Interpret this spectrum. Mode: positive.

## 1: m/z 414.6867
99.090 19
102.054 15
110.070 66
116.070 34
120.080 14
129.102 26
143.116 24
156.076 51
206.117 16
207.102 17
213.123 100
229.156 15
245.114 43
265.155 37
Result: Small ions: 116.070 C5H10NO2+, 102.054 C4H8NO2+, 99.090 C5H11N2+. Retention time: 192 s.

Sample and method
Sample origin: Photorhabdus or Xenorhabdus
Mass spectrometer: impact
Preparation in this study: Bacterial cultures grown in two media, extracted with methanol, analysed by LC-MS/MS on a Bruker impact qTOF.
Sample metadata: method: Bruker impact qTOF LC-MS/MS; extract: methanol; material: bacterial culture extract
Project: PhotoXeno Thai screen
Repository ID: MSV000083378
